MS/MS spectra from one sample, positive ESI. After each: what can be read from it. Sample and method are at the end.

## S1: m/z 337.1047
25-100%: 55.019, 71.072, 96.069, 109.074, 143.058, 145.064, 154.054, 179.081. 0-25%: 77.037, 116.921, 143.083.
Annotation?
Tentative composition C18H18NaO5+. This scan alone may not settle the call. Some main peaks are unassigned, so the spectrum may be mixed. It comes off at 107 s.

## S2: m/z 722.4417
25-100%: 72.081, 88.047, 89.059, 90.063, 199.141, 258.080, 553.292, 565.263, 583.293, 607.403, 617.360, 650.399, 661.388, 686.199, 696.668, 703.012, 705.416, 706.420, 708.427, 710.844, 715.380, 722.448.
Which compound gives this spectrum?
Precursor loses NH3 to 705.416. By mass alone: 89.059 C4H9O2+, 72.081 C4H10N+. It comes off at 104 s.

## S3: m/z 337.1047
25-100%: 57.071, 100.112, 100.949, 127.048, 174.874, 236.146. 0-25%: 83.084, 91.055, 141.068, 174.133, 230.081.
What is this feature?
Tentative composition C18H18NaO5+. This scan alone may not settle the call. Some main peaks are unassigned, so the spectrum may be mixed. It comes off at 105 s.

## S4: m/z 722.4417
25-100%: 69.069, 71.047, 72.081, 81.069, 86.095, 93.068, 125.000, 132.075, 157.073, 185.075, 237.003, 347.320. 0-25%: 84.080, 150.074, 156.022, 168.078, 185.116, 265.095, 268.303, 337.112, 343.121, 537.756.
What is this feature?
By mass alone: 86.095 C5H12N+, 84.080 C5H10N+, 81.069 C6H9+, 72.081 C4H10N+. It comes off at 104 s.

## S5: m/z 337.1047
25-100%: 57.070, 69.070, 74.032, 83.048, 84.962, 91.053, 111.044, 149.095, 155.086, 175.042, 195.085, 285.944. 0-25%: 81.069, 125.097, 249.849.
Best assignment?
Tentative composition C18H18NaO5+. This scan alone may not settle the call. It comes off at 103 s.

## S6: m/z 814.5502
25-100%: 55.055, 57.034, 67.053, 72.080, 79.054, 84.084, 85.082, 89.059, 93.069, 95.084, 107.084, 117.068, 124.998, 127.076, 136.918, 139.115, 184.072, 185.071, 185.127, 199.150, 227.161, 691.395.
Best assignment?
By mass alone: 127.076 C7H11O2+, 93.069 C7H9+, 89.059 C4H9O2+, 79.054 C6H7+, 67.053 C5H7+, 57.034 C3H5O+. It comes off at 102 s.

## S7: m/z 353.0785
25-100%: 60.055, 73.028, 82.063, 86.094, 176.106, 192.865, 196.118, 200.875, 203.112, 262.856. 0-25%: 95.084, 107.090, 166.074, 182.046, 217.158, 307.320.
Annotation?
Ion formula C18H18KO5+; adduct and structure open. Another ion of the same compound would help confirm this. Some main peaks are unassigned, so the spectrum may be mixed. It comes off at 106 s.

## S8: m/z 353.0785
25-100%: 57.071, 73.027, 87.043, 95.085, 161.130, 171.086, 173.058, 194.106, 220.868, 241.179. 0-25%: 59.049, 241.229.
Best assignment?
Ion formula C18H18KO5+; adduct and structure open. Another ion of the same compound would help confirm this. Some main peaks are unassigned, so the spectrum may be mixed. It comes off at 104 s.

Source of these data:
Sample origin: Tunicata
Acquired on: 6545 Q-TOF LC/MS
Preparation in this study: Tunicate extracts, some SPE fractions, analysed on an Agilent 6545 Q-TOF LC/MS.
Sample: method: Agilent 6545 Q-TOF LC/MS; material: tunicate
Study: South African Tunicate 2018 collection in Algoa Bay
